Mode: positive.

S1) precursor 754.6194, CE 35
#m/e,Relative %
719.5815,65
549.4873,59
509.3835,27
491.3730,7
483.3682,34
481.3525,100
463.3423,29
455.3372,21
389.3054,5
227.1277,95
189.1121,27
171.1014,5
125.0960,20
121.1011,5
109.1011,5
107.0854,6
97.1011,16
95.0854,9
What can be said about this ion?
Tentative composition C44H84NO8+. Observed at 8.5 min.
Fragment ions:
  95.0854 = C7H11+
  97.1011 = C7H13+
  107.0854 = C8H11+
  109.1011 = C8H13+
  121.1011 = C9H13+
  125.0960 = C8H13O+
  171.1014 = C9H15O3+
  189.1121 = C9H17O4+
  227.1277 = C12H19O4+
  389.3054 = C25H41O3+
  455.3372 = C26H47O6+
  481.3525 = C28H49O6+
  483.3682 = C28H51O6+
  509.3835 = C30H53O6+
  549.4873 = C35H65O4+
  719.5815 = C44H79O7+ loss of H2O + NH3

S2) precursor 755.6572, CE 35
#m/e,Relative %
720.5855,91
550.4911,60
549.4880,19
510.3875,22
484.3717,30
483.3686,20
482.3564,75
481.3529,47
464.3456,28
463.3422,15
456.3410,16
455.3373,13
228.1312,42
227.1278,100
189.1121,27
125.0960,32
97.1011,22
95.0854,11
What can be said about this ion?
Fragments with one fitting formula: 125.0960 C8H13O+, 97.1011 C7H13+, 95.0854 C7H11+. The spectrum may be mixed. Observed at 8.5 min.

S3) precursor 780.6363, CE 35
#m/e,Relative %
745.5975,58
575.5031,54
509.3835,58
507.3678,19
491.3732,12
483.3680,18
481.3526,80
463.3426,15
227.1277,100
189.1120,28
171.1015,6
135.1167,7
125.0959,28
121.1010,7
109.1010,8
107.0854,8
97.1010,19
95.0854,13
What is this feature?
Tentative composition C46H86NO8+. Observed at 8.5 min.
Fragment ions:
  95.0854 = C7H11+
  97.1010 = C7H13+
  107.0854 = C8H11+
  109.1010 = C8H13+
  121.1010 = C9H13+
  125.0959 = C8H13O+
  135.1167 = C10H15+
  171.1015 = C9H15O3+
  189.1120 = C9H17O4+
  227.1277 = C12H19O4+
  463.3426 = C28H47O5+
  481.3526 = C28H49O6+
  483.3680 = C28H51O6+
  491.3732 = C30H51O5+
  507.3678 = C30H51O6+
  509.3835 = C30H53O6+
  575.5031 = C37H67O4+
  745.5975 = C46H81O7+ loss of H2O + NH3

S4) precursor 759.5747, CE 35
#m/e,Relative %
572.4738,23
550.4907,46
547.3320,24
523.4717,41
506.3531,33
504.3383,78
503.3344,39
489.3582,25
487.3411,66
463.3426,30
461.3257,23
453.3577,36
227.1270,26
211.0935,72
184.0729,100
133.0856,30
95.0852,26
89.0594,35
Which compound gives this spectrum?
Fragments with one fitting formula: 95.0852 C7H11+, 89.0594 C4H9O2+. Often a marker: 89.0594 (polyethylene glycol unit); isomers are possible. Observed at 8.5 min.

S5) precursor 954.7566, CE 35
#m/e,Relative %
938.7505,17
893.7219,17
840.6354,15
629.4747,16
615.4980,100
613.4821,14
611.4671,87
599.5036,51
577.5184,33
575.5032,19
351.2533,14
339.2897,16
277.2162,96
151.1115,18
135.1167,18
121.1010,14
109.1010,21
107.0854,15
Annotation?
Fragments with one fitting formula: 151.1115 C10H15O+, 135.1167 C10H15+, 121.1010 C9H13+, 109.1010 C8H13+, 107.0854 C8H11+. Observed at 8.6 min.

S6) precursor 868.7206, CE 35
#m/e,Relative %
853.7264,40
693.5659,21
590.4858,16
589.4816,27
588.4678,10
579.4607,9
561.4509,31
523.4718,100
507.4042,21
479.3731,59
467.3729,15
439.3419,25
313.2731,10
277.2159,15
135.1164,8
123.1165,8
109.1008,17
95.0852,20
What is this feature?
Fragments with one fitting formula: 135.1164 C10H15+, 123.1165 C9H15+, 109.1008 C8H13+, 95.0852 C7H11+. Observed at 8.6 min.

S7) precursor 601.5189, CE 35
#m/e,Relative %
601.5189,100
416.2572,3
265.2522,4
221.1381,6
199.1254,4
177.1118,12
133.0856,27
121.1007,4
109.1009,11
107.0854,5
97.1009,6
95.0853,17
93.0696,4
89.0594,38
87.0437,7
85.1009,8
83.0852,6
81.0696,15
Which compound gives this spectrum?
Tentative composition C39H69O4+. The spectrum may be mixed. Observed at 8.6 min.
Fragment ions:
  81.0696 = C6H9+
  83.0852 = C6H11+
  85.1009 = C6H13+
  87.0437 = C4H7O2+
  93.0696 = C7H9+
  95.0853 = C7H11+
  97.1009 = C7H13+
  107.0854 = C8H11+
  109.1009 = C8H13+
  121.1007 = C9H13+
  265.2522 = C18H33O+
  601.5189 = C39H69O4+ (precursor)

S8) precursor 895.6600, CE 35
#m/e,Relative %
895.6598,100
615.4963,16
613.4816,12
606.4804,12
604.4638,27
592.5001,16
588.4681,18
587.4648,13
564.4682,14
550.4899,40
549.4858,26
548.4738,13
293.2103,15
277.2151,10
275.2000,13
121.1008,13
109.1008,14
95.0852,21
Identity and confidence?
Fragments with one fitting formula: 121.1008 C9H13+, 109.1008 C8H13+, 95.0852 C7H11+. The spectrum may be mixed. Observed at 8.6 min.

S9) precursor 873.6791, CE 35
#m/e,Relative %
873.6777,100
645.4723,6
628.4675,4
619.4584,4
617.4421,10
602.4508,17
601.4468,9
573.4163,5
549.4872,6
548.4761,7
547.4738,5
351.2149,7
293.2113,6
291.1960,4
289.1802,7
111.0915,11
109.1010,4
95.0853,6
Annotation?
Fragments with one fitting formula: 111.0915 C6H11N2+, 109.1010 C8H13+, 95.0853 C7H11+. Observed at 8.6 min.

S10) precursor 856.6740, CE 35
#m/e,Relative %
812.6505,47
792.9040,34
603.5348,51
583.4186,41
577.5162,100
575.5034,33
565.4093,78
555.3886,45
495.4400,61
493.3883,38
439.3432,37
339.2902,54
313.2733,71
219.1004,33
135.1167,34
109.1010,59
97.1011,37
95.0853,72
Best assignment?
Fragments with one fitting formula: 135.1167 C10H15+, 109.1010 C8H13+, 97.1011 C7H13+, 95.0853 C7H11+. Observed at 8.6 min.

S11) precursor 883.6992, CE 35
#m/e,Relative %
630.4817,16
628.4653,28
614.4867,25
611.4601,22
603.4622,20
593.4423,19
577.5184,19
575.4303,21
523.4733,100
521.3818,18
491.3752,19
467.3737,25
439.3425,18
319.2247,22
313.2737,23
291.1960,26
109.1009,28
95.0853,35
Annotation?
Fragments with one fitting formula: 109.1009 C8H13+, 95.0853 C7H11+. Observed at 8.6 min.

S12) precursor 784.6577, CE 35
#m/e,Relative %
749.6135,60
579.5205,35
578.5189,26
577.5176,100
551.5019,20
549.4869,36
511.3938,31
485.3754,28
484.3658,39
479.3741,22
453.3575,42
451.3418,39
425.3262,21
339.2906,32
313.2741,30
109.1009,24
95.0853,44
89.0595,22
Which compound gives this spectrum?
A weak lead: HexCer 40:2;O2, C46H87NO8, [M+H]+. The selected precursor is its M+2 isotope peak. (p = 0.53). Observed at 8.6 min.

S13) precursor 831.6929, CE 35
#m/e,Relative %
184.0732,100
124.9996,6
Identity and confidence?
Likely formula C47H95N2O7P ([M+H]+, ion C47H96N2O7P+). This scan alone may not settle the call. (p = 0.77). Observed at 8.6 min.
Fragment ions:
  124.9996 = C2H6O4P+
  184.0732 = C5H15NO4P+

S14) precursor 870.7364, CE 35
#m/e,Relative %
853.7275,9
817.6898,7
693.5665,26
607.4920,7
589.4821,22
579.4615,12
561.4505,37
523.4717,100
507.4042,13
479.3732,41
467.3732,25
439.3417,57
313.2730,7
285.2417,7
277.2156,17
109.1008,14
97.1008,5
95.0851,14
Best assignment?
Fragments with one fitting formula: 109.1008 C8H13+, 97.1008 C7H13+, 95.0851 C7H11+. Observed at 8.6 min.

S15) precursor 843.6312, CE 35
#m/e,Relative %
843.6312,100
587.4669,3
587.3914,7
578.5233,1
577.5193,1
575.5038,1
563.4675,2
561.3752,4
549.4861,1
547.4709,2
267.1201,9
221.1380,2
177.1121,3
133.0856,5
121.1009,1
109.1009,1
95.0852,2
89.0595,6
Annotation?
Tentative composition C49H88NaO9+. The spectrum may be mixed. Observed at 8.6 min.
Fragment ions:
  95.0852 = C7H11+
  109.1009 = C8H13+
  121.1009 = C9H13+
  267.1201 = C12H20NaO5+
  547.4709 = C35H63O4+
  563.4675 = C35H63O5+
  575.5038 = C37H67O4+
  577.5193 = C37H69O4+
  587.3914 = C33H56NaO7+
  587.4669 = C37H63O5+
  843.6312 = C49H88NaO9+ (precursor)

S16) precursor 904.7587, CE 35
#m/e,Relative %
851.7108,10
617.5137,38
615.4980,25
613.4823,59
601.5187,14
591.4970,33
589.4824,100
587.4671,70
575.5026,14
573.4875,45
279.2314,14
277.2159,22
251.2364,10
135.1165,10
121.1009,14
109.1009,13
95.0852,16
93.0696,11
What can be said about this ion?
Tentative composition C55H102NO8+. Observed at 8.6 min.
Fragment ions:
  93.0696 = C7H9+
  95.0852 = C7H11+
  109.1009 = C8H13+
  121.1009 = C9H13+
  135.1165 = C10H15+
  251.2364 = C17H31O+
  277.2159 = C18H29O2+
  279.2314 = C18H31O2+
  573.4875 = C37H65O4+
  575.5026 = C37H67O4+
  587.4671 = C37H63O5+
  589.4824 = C37H65O5+
  591.4970 = C37H67O5+
  601.5187 = C39H69O4+
  615.4980 = C39H67O5+
  617.5137 = C39H69O5+
  851.7108 = C55H95O6+ loss of 2 H2O + NH3

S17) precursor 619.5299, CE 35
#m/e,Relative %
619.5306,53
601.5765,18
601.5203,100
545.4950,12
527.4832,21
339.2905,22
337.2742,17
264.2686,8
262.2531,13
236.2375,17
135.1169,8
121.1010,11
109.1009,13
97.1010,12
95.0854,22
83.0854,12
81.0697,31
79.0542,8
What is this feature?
Tentative composition C39H71O5+. Observed at 8.6 min.
Fragment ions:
  79.0542 = C6H7+
  81.0697 = C6H9+
  83.0854 = C6H11+
  95.0854 = C7H11+
  97.1010 = C7H13+
  109.1009 = C8H13+
  121.1010 = C9H13+
  135.1169 = C10H15+
  337.2742 = C21H37O3+
  527.4832 = C36H63O2+ loss of C3H8O3
  601.5203 = C39H69O4+ loss of H2O
  619.5306 = C39H71O5+ (precursor)

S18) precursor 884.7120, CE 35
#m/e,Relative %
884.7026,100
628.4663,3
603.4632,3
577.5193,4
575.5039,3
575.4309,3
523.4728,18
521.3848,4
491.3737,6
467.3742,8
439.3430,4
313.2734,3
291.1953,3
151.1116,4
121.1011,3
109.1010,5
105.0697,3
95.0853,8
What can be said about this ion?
Fragments with one fitting formula: 151.1116 C10H15O+, 121.1011 C9H13+, 109.1010 C8H13+, 105.0697 C8H9+, 95.0853 C7H11+. Observed at 8.6 min.

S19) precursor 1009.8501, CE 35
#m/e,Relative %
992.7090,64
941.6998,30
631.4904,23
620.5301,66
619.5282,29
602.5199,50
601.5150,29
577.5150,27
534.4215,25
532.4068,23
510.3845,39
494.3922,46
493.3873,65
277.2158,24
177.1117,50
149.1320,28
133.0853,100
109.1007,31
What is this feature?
Fragments with one fitting formula: 149.1320 C11H17+, 109.1007 C8H13+. The spectrum may be mixed. Observed at 8.7 min.

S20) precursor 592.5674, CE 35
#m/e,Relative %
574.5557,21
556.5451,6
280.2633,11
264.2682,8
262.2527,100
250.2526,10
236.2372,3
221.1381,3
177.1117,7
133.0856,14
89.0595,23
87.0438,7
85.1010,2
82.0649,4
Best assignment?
A weak lead: Cer 38:2;O2, C38H73NO3, [M+H]+. (p = 0.69) The spectrum may be mixed. Observed at 8.7 min.
Fragment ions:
  87.0438 = C4H7O2+
  250.2526 = C17H32N+
  262.2527 = C18H32N+
  264.2682 = C18H34N+
  280.2633 = C18H34NO+
  556.5451 = C38H70NO+ loss of 2 H2O
  574.5557 = C38H72NO2+ loss of H2O

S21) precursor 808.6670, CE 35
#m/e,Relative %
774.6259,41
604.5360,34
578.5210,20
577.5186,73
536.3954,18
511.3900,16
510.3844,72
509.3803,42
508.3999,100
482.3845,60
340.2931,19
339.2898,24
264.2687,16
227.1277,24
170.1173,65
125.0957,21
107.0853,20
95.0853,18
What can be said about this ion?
Tentative composition C48H90NO8+. (p = 0.55). Observed at 8.7 min.
Fragment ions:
  95.0853 = C7H11+
  107.0853 = C8H11+
  125.0957 = C8H13O+
  170.1173 = C9H16NO2+
  227.1277 = C12H19O4+
  264.2687 = C18H34N+
  339.2898 = C21H39O3+
  482.3845 = C28H52NO5+
  508.3999 = C30H54NO5+
  536.3954 = C31H54NO6+
  577.5186 = C37H69O4+
  774.6259 = C47H84NO7+ loss of CH6O

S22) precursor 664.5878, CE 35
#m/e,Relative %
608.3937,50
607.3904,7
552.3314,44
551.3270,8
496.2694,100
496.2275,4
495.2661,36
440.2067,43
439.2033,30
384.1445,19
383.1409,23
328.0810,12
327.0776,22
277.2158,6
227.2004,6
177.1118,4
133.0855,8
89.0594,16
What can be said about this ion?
Tentative composition C39H79NNaO5+. This ion alone may not settle the call. Some main peaks are unassigned, so the spectrum may be mixed. Observed at 8.7 min.

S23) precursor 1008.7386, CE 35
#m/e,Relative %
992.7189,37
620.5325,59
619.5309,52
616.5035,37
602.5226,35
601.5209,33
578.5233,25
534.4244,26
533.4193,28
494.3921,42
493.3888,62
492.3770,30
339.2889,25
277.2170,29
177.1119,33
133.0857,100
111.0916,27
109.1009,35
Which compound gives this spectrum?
Fragments with one fitting formula: 111.0916 C6H11N2+, 109.1009 C8H13+. The spectrum may be mixed. Observed at 8.7 min.

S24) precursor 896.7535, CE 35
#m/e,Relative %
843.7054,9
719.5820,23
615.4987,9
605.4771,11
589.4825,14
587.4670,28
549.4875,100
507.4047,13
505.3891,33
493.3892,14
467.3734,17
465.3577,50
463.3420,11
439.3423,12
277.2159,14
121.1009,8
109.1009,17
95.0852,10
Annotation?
Fragments with one fitting formula: 121.1009 C9H13+, 109.1009 C8H13+, 95.0852 C7H11+. Observed at 8.7 min.

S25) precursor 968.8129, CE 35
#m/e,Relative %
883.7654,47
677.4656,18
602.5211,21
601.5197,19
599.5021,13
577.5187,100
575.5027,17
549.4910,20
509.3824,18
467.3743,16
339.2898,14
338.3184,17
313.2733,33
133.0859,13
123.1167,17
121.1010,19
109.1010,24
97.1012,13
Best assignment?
Fragments with one fitting formula: 123.1167 C9H15+, 121.1010 C9H13+, 109.1010 C8H13+, 97.1012 C7H13+. Observed at 8.7 min.

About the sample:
Source: Homo sapiens
Mass spectrometer: Obitrap ID-X Tribrid
Method: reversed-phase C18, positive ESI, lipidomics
Decomposition stage: Fresh
Clinical group: deceased body donor
Time: 2-10 days (fresh, pre-placement)
Material: tibial bone
Data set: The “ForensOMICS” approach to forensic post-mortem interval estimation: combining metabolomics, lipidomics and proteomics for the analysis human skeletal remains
